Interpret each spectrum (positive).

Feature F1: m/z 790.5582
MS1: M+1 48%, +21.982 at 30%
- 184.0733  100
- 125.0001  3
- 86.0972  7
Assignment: Tentatively the lipid PC 34:2;O2 (C42H80NO10P, [M+H]+). It comes off at 2.1 min. CE 30.

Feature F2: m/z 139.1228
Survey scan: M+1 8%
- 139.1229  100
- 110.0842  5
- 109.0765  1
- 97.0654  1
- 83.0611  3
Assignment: Ion C8H15N2+, likely [M+H]+ of C8H14N2; structure open. It comes off at 2.2 min. CE 30.

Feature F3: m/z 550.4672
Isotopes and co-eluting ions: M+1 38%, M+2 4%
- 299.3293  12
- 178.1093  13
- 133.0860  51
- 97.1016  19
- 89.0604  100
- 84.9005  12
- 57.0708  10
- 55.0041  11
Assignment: [M+NH4]+ of C30H60O7; a weak lead is CCCCCCCCC=CCCCCCCCCOCCOCCOCCOCCOCCOCCO or something close to it. Class: Organooxygen compounds. This scan alone may not settle the call. It comes off at 2.1 min. CE 30.
Possible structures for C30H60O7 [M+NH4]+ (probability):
CCCCCCCCC=CCCCCCCCCOCCOCCOCCOCCOCCOCCO, p=58%
other, p=42%

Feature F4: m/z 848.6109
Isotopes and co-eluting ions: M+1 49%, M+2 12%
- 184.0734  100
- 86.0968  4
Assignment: The ion is C49H87NO8P+. Class: Glycerophospholipids. This scan alone may not settle the call. It comes off at 2.1 min. CE 30.

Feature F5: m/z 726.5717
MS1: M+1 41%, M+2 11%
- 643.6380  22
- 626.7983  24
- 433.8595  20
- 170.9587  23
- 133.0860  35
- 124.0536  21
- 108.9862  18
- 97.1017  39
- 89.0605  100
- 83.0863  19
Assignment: [M+NH4]+ of C38H76O11; a weak lead is CCCCCCCCC=CCCCCCCCCOCCOCCOCCOCCOCCOCCOCCOCCOCCOCCO or something close to it. It comes off at 2.0 min. CE 30.
Possible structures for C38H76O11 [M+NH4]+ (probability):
CCCCCCCCC=CCCCCCCCCOCCOCCOCCOCCOCCOCCOCCOCCOCCOCCO, p=56%
CCCCCCCCCCCCCCCCCCOCCOCCOCCOC=COCCOCCOCCOCCOCCOCCO, p=4%
other, p=40%

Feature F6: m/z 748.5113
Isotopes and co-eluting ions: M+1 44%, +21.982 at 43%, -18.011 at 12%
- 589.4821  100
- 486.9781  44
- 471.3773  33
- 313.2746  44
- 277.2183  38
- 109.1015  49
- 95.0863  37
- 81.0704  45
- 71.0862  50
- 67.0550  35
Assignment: Tentative composition C39H75NO10P+. This scan alone may not settle the call. It comes off at 2.1 min. CE 30.

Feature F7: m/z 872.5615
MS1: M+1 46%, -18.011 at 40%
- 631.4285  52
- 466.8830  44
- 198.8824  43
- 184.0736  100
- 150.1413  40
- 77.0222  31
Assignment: Tentative composition C46H83NO12P+. This scan alone may not settle the call. It comes off at 2.2 min. CE 30.

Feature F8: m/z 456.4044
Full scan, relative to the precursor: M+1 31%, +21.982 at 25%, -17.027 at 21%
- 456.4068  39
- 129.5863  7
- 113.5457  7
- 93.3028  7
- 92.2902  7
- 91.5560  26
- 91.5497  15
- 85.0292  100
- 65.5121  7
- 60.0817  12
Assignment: The ion is C27H54NO4+. Class: Fatty Acyls. It comes off at 2.0 min. CE 30.

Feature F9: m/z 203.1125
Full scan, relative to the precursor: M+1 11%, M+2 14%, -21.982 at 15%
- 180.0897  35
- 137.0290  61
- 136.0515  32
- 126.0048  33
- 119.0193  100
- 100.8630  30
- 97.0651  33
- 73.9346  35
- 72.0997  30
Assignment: Probably not a sample metabolite as such: magnesium adduct ion, MgC8H19O4+. This scan alone may not settle the call. It comes off at 2.2 min. CE 30.

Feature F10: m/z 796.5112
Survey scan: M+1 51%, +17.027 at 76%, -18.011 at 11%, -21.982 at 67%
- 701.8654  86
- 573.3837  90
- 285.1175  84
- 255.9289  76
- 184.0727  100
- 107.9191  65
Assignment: Tentative composition C43H75NO10P+. It comes off at 2.0 min. CE 30.

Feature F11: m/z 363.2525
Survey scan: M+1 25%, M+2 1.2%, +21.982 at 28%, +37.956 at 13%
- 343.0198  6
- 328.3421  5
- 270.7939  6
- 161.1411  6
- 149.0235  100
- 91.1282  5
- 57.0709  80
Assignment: Assigned ions: 149.0235 C8H5O3+, 57.0709 C4H9+. Ion C22H35O4+, likely [M+H]+ of C22H34O4; structure open. It comes off at 2.1 min. CE 30.
Possible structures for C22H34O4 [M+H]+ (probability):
Diheptyl phthalate, CCCCCCCOC(=O)c1ccccc1C(=O)OCCCCCCC, p=30%
Diisoheptyl phthalate, CC(C)CCCCOC(=O)c1ccccc1C(=O)OCCCCC(C)C, p=12%
2-tetradecoxycarbonylbenzoic acid, CCCCCCCCCCCCCCOC(=O)c1ccccc1C(=O)O, p=3%
Hexyl octyl phthalate, CCCCCCCCOC(=O)c1ccccc1C(=O)OCCCCCC, p=3%
Butyl decyl phthalate, CCCCCCCCCCOC(=O)c1ccccc1C(=O)OCCCC, p=3%
other, p=49%

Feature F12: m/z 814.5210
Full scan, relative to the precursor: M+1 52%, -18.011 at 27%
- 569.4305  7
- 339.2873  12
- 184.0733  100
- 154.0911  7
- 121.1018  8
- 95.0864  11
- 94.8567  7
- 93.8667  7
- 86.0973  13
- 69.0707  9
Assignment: Unknown. It comes off at 2.0 min. CE 30.

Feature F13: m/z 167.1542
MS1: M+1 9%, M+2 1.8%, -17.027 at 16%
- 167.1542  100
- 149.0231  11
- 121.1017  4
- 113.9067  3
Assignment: Tentative composition C10H19N2+. It comes off at 2.1 min. CE 30.

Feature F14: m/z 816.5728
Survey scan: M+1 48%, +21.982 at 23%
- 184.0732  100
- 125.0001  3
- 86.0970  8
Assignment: Assigned ions: 184.0732 C5H15NO4P+, 86.0970 C5H12N+. Tentative composition C44H83NO10P+. Class: Glycerophospholipids. It comes off at 2.2 min. CE 30.

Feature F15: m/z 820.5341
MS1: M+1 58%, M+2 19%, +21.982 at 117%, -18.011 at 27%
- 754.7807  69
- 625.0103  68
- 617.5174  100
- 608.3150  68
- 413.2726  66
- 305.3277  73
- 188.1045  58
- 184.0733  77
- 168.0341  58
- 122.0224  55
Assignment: Tentative composition C42H79NO12P+. This scan alone may not settle the call. It comes off at 2.0 min. CE 30.

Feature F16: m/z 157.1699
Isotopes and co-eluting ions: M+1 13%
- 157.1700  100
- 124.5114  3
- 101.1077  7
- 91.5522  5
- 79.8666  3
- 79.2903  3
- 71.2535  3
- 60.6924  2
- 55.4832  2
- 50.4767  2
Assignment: The ion is C9H21N2+. This scan alone may not settle the call. It comes off at 2.0 min. CE 30.

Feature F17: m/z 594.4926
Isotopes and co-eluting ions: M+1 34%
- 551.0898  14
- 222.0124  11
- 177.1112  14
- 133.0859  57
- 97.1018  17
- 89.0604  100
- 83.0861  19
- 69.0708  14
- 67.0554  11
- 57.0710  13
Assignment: [M+NH4]+ of C32H64O8; a weak lead is CCCCCCCCC=CCCCCCCCCOCCOCCOCCOCCOCCOCCOCCO or something close to it. Class: Organooxygen compounds. It comes off at 2.1 min. CE 30.
Possible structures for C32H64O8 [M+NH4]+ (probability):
CCCCCCCCC=CCCCCCCCCOCCOCCOCCOCCOCCOCCOCCO, p=57%
other, p=43%

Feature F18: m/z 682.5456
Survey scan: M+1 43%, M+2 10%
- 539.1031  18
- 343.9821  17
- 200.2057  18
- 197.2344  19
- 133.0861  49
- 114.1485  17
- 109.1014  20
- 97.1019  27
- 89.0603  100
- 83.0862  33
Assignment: [M+NH4]+ of C36H72O10; a weak lead is CCCCCCCCC=CCCCCCCCCOCCOCCOCCOCCOCCOCCOCCOCCOCCO or something close to it. This scan alone may not settle the call. It comes off at 2.0 min. CE 30.
Possible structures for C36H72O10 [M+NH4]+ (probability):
CCCCCCCCC=CCCCCCCCCOCCOCCOCCOCCOCCOCCOCCOCCOCCO, p=55%
other, p=45%

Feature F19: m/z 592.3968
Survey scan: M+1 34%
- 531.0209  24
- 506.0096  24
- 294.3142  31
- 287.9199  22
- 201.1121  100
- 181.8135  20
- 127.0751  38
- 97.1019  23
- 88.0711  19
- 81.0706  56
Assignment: Tentative composition C30H59NO8P+. It comes off at 2.0 min. CE 30.

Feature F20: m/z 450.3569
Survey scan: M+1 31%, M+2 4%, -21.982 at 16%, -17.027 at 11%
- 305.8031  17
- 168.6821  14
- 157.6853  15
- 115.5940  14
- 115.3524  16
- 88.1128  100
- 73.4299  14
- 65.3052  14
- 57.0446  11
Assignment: Tentative composition C27H48NO4+. This scan alone may not settle the call. Much of the strong signal is not assigned to this ion. It comes off at 2.0 min. CE 30.

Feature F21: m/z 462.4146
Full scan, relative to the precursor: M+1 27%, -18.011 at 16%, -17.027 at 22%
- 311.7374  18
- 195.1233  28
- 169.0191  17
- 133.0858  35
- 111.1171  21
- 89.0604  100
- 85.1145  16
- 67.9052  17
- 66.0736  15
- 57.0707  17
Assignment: Main product ions: 195.1233 C8H19O5+, 111.1171 C8H15+, 57.0707 C4H9+. [M+NH4]+ of C26H52O5; a weak lead is 2-[2-[2-(2-octadec-9-enoxyethoxy)ethoxy]ethoxy]ethanol, CCCCCCCCC=CCCCCCCCCOCCOCCOCCOCCO or something close to it. Class: Organooxygen compounds. It comes off at 2.2 min. CE 30.
Possible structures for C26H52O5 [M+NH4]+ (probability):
2-[2-[2-(2-octadec-9-enoxyethoxy)ethoxy]ethoxy]ethanol, CCCCCCCCC=CCCCCCCCCOCCOCCOCCOCCO, p=60%
other, p=40%

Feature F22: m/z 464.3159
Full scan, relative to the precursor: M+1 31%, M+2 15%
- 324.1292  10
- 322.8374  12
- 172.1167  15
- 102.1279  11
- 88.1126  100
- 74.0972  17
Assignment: Not annotated. It comes off at 2.0 min. CE 30.

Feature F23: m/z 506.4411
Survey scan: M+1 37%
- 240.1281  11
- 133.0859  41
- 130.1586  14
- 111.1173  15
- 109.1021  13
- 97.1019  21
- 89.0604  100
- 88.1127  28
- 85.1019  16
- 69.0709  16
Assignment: Tentative composition C28H60NO6+. It comes off at 2.1 min. CE 30.

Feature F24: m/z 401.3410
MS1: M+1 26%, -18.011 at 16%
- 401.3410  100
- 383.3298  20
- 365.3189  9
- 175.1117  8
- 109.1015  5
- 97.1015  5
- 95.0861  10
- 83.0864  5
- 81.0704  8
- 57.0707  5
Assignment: The ion is C27H45O2+. Class: Steroids and steroid derivatives. It comes off at 2.1 min. CE 30.
Possible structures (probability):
alfacalcidol, C=C1C(=CC=C2CCCC3(C)C2CCC3C(C)CCCC(C)C)CC(O)CC1O as [M+H]+, p=25%
7-Oxocholesterol, CC(C)CCCC(C)C1CCC2C3C(=O)C=C4CC(O)CCC4(C)C3CCC12C as [M+H]+, p=13%
cholesta-5,7-dien-3beta,25-diol, CC(CCCC(C)(C)O)C1CCC2C3=CC=C4CC(O)CCC4(C)C3CCC21C as [M+H]+, p=6%
cholestan-6-oxo-3,5-diol (LMST01010126), CC(C)CCCC(C)C1CCC2C3CC(=O)C4(O)CC(O)CCC4(C)C3CCC12C as [M+H-H2O]+, p=5%
other, p=51%

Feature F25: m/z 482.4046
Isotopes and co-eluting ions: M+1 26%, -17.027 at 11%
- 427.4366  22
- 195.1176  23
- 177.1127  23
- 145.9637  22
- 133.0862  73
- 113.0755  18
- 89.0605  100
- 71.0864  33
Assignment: [M+NH4]+ of C25H52O7; a weak lead is CCCCCCCCCCCCCOCCOCCOCCOCCOCCOCCO or something close to it. Class: Organooxygen compounds. It comes off at 2.1 min. CE 30.
Possible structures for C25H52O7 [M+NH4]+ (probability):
CCCCCCCCCCCCCOCCOCCOCCOCCOCCOCCO, p=29%
CC(C)CCCCCCCCCCOCCOCCOCCOCCOCCOCCO, p=4%
other, p=67%

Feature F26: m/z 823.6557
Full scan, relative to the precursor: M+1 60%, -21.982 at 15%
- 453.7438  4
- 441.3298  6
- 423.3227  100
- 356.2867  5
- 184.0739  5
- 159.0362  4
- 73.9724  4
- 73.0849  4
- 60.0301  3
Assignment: The ion is C54H88NaO4+. This ion alone may not settle the call. It comes off at 2.2 min. CE 30.

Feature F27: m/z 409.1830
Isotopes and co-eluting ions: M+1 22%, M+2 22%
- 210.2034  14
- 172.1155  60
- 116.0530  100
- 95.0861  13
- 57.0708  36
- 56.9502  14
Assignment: No confident match or formula. It comes off at 2.1 min. CE 30.

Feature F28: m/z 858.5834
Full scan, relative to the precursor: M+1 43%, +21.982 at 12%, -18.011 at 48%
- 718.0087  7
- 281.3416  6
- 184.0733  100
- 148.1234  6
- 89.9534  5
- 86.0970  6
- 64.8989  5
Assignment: Ion C46H85NO11P+, likely [M+H]+ of C46H84NO11P; structure open. It comes off at 2.2 min. CE 30.

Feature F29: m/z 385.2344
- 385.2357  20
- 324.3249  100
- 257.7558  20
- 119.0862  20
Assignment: The ion is C22H34NaO4+. This ion alone may not settle the call. Much of the strong signal is not assigned to this ion. The spectrum may be mixed. It comes off at 2.1 min. CE 30.

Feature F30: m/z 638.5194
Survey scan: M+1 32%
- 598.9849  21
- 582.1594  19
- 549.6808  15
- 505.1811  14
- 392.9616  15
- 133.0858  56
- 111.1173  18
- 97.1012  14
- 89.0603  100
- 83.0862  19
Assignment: Ion C34H72NO9+, likely [M+NH4]+ of C34H68O9; structure open. It comes off at 2.0 min. CE 30.
Possible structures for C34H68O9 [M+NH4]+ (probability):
CCCCCCCCC=CCCCCCCCCOCCOCCOCCOCCOCCOCCOCCOCCO, p=10%
other, p=90%

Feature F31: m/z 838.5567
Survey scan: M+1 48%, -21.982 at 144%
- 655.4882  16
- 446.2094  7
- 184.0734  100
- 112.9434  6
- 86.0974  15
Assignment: Ion C46H81NO10P+, likely [M]+ of C46H81NO10P; structure open. Class: Glycerophospholipids. It comes off at 2.1 min. CE 30.

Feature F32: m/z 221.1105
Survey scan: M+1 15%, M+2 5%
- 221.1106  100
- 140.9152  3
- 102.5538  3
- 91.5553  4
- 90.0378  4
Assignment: The ion is C12H17N2S+. This scan alone may not settle the call. It comes off at 2.1 min. CE 30.

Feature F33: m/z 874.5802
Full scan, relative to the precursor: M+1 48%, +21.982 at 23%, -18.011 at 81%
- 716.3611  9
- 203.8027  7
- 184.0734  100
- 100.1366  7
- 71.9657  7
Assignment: Tentative composition C46H85NO12P+. It comes off at 2.1 min. CE 30.

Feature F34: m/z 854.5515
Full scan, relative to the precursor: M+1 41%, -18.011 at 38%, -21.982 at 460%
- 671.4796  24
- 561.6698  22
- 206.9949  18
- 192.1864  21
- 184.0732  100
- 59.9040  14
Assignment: Tentative composition C46H81NO11P+. It comes off at 2.0 min. CE 30.
Possible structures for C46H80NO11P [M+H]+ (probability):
PC(18:4(6Z,9Z,12Z,15Z)/PGF1alpha), CCC=CCC=CCC=CCC=CCCCCC(=O)OCC(COP(=O)([O-])OCC[N+](C)(C)C)OC(=O)CCCCCCC1C(O)CC(O)C1C=CC(O)CCCCC, p=11%
CCC=CCC(O)C=CC1C2CC(OO2)C1CC=CCCCC(=O)OC(COC(=O)CCCCCCCC=CCCCCCCCC)COP(=O)([O-])OCC[N+](C)(C)C, p=3%
other, p=86%

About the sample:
Species: Homo sapiens
Instrument: Thermo Q Exactive Orbitrap
Study design: Untargeted lipidomics of whole blood from patients with maple syrup urine disease (MSUD), MSUD patients after liver transplantation, and healthy controls. The study asks how blood lipid profiles differ between these groups.
Extract: methanol
Clinical group: maple syrup urine disease
Method: reversed-phase C18, positive mode
Material: whole blood
Sample: sample source: Whole blood
Data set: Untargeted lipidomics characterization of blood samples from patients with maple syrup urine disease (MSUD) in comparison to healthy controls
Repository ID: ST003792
